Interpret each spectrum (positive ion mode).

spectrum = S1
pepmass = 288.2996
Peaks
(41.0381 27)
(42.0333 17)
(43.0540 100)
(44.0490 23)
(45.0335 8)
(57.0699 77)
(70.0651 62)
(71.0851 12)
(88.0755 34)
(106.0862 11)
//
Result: By mass alone: 88.0755 C4H10NO+, 71.0851 C5H11+, 70.0651 C4H8N+, 57.0699 C4H9+, 45.0335 C2H5O+, 44.0490 C2H6N+, 43.0540 C3H7+, 42.0333 C2H4N+, 41.0381 C3H5+. Possible markers: 70.0651 (proline immonium). Formula candidates: C16H38N3O+, score 0.13. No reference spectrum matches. Observed at 1.6 min.

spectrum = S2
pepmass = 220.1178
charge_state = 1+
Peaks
(41.0389 11) "C3H5+"
(43.0172 33) "C2H3O+"
(57.0702 27) "C4H9+"
(58.0634 7)
(59.0483 33) "C3H7O+"
(67.0525 11)
(69.0334 9) "C4H5O+"
(70.0287 13) "C3H4NO+"
(72.0442 29) "C3H6NO+"
(73.0276 21) "C3H5O2+"
(85.0643 14) "C5H9O+"
(90.0544 100) "C3H8NO2+"
(95.0501 15)
(98.0218 17)
(100.0736 8)
(110.9745 11)
(114.9483 7)
(115.0588 11)
(116.0321 7)
(118.9611 9)
(124.0752 48) "C7H10NO+ (loss of C2H8O4)"
(126.9481 12)
(142.0869 16)
(154.1194 6)
(166.0867 16)
(174.1488 12)
(186.9664 10)
(192.1389 7)
//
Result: [M+H]+ of C9H17NO5, probably pantothenic acid, CC(C)(CO)C(O)C(=O)NCCC(=O)O. Observed at 0.7 min.
Chance of each structure for C9H17NO5 [M+H]+: pantothenic acid, CC(C)(CO)C(O)C(=O)NCCC(=O)O: 83%; none of these: 17%

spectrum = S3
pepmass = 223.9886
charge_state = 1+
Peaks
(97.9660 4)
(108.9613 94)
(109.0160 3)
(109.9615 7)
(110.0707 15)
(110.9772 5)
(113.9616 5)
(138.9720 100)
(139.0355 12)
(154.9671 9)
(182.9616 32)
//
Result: Reads as inorganic or metal-containing ion. Observed at 0.4 min.

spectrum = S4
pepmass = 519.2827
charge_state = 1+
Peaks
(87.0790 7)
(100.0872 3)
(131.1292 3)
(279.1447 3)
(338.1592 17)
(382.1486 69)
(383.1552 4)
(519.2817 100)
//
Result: No confident formula. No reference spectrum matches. Observed at 1.5 min.

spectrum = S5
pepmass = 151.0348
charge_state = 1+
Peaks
(66.0187 39)
(68.9816 30)
(110.0084 100) "CH4NO5+ (loss of C2H3N)"
//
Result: Best ion formula, uncertain: C3H7N2O5+. This ion alone may not settle the call. Observed at 0.4 min.

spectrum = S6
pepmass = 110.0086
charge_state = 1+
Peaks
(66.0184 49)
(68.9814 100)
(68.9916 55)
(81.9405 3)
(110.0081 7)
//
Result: Best ion formula, uncertain: CH4NO5+. Some main peaks are unassigned, so the spectrum may be mixed. Observed at 0.4 min.

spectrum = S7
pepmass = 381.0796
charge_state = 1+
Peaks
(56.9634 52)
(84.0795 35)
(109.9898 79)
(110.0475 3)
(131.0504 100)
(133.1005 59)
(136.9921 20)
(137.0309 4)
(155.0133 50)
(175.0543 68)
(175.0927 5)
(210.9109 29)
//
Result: By mass alone: 133.1005 C10H13+. No confident formula. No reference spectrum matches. Observed at 1.1 min.

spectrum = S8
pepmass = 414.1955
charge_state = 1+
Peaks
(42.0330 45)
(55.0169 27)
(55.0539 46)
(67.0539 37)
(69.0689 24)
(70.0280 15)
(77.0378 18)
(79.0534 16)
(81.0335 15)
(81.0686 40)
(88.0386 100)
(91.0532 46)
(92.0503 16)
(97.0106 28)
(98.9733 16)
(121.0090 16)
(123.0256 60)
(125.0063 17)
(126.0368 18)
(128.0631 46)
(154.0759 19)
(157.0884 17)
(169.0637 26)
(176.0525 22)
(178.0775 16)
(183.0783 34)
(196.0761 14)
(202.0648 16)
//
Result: By mass alone: 88.0386 C3H6NO2+, 81.0335 C5H5O+, 79.0534 C6H7+, 77.0378 C6H5+, 70.0280 C3H4NO+, 67.0539 C5H7+, 55.0539 C4H7+. No confident formula. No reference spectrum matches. Observed at 1.4 min.

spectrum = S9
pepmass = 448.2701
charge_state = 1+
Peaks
(55.0532 4)
(58.0647 12) "C3H8N+"
(59.0727 22)
(81.0691 7) "C6H9+"
(104.1058 10) "C5H14NO+"
(107.0489 5) "C7H7O+"
(113.0234 21) "C5H5O3+"
(139.0388 4) "C7H7O3+"
(156.0940 4)
(165.0540 13) "C9H9O3+"
(175.1106 4)
(186.2221 3)
(193.0494 100) "C10H9O4+"
(194.0519 4)
(196.0717 7)
(219.0654 4)
(220.0358 5)
(221.0452 9)
(224.0688 40)
(224.1282 4) "C12H18NO3+"
(225.0726 4)
(252.0625 39) "C12H12O6+•"
(252.1239 28)
(283.1375 4)
(311.1375 9)
//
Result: Best ion formula, uncertain: C25H38NO6+. Observed at 1.6 min.

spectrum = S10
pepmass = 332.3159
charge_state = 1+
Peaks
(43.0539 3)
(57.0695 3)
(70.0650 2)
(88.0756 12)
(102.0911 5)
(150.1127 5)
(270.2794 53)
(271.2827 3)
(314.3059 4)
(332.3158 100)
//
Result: Ion C19H42NO3+, likely [M+H]+ of C19H41NO3; structure open. Observed at 1.6 min.

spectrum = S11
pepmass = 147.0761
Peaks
(41.0379 26) "C3H5+"
(44.0119 6)
(56.0493 100) "C3H6N+ (loss of C2H5NO3)"
(56.0858 3)
(84.0440 17) "C4H6NO+ (loss of CH5NO2)"
//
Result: [M+H]+ of C5H10N2O3, probably Glutamine, NC(=O)CCC(N)C(=O)O. Observed at 0.5 min.
Chance of each structure for C5H10N2O3 [M+H]+: Glutamine, NC(=O)CCC(N)C(=O)O: 88%; none of these: 12%

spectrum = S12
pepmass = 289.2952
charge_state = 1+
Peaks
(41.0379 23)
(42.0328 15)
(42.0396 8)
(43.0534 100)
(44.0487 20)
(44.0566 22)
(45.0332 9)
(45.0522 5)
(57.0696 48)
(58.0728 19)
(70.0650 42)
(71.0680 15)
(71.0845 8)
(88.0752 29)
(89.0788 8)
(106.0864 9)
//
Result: By mass alone: 88.0752 C4H10NO+, 70.0650 C4H8N+, 57.0696 C4H9+, 45.0332 C2H5O+, 41.0379 C3H5+. Possible markers: 70.0650 (proline immonium). No confident formula. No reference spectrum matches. Observed at 1.7 min.

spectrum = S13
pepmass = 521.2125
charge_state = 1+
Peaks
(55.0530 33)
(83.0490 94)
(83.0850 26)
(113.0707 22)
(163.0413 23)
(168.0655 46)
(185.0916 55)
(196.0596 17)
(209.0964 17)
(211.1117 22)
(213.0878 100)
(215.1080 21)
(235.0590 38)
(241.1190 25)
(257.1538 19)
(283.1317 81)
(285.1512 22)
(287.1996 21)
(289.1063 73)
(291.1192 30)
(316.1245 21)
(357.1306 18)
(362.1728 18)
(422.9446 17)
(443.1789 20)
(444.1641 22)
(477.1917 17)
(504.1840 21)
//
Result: Neutral losses: NH3 to 504.1840. By mass alone: 168.0655 C8H10NO3+, 113.0707 C5H9N2O+, 83.0850 C6H11+, 83.0490 C5H7O+. No confident formula. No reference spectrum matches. Observed at 1.6 min.

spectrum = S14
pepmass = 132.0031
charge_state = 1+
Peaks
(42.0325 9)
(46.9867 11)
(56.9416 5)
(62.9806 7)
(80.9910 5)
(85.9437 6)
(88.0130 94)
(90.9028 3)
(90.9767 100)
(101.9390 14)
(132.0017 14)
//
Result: Likely salt cluster ion: C3H4NO2Na2+. This scan alone may not settle the call. Observed at 0.4 min.

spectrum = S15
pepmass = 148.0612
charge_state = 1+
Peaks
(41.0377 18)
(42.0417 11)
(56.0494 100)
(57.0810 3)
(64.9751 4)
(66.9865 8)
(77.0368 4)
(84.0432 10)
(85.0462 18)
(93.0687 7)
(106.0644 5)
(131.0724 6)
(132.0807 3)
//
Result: By mass alone: 56.0494 C3H6N+. No confident formula. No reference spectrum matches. Observed at 1.3 min.

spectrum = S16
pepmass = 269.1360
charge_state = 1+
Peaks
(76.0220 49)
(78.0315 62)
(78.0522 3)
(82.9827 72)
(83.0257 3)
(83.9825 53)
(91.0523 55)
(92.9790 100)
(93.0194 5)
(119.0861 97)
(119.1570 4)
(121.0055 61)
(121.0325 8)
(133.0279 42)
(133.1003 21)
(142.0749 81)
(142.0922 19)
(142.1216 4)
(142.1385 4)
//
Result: Best ion formula, uncertain: C12H22NaO5+. This ion alone may not settle the call. Observed at 1.5 min.

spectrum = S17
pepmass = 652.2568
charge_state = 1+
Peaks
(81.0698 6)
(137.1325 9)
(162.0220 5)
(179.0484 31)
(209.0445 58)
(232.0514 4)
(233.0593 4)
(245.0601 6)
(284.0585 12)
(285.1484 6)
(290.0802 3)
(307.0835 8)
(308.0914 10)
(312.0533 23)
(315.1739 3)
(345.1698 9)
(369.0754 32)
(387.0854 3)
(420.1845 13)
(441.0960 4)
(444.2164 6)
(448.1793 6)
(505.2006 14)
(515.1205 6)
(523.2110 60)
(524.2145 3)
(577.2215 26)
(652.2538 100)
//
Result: By mass alone: 137.1325 C10H17+, 81.0698 C6H9+. No confident formula. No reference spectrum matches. Observed at 1.6 min.

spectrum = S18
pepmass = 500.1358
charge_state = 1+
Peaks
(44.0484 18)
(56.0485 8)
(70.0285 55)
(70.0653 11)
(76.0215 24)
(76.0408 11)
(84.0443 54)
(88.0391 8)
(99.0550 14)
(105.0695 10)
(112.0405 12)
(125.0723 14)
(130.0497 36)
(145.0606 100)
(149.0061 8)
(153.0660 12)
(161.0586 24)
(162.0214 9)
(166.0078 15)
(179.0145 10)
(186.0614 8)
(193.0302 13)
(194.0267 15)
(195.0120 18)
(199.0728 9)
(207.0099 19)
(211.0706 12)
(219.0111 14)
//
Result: By mass alone: 145.0606 C5H9N2O3+, 130.0497 C5H8NO3+, 105.0695 C8H9+, 99.0550 C4H7N2O+, 88.0391 C3H6NO2+, 84.0443 C4H6NO+, 70.0653 C4H8N+, 70.0285 C3H4NO+. Possible markers: 84.0443 (glutamate or glutamine fragment). No confident formula. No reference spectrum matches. Observed at 1.4 min.

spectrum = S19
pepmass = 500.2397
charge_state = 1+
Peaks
(61.0281 18) "C2H5O2+"
(82.0519 14)
(85.0280 22) "C4H5O2+"
(91.0395 19) "C3H7O3+"
(95.0602 15) "C5H7N2+"
(97.0285 26) "C5H5O2+"
(110.0710 50) "C5H8N3+"
(127.0372 27) "C4H5N3O2+•"
(137.1334 25)
(141.0180 21) "C6H5O4+"
(145.0474 40)
(145.0596 28) "C5H9N2O3+"
(156.0761 80) "C6H10N3O2+"
(157.1014 56) "C12H13+"
(158.1045 90)
(163.0593 20) "C6H11O5+"
(182.0580 16)
(209.0435 43) "C10H9O5+"
(210.0475 12)
(234.1568 24)
(246.0858 12) "C12H12N3O3+"
(318.1084 16)
(319.1167 38) "C17H19O6+"
(363.1061 72) "C16H17N3O7+•"
(364.1141 42)
(454.2350 32)
(468.2126 27) "C25H30N3O6+ (loss of CH4O)"
(500.2393 100) "C26H34N3O7+ (precursor)"
//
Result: Ion C26H34N3O7+, likely [M+H]+ of C26H33N3O7; structure open. This scan alone may not settle the call. Observed at 1.6 min.

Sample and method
Source: Thapsia garganica
Preparation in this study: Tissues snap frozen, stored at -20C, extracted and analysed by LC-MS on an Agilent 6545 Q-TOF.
Data set: Thapsia Chemical Defense
Tags: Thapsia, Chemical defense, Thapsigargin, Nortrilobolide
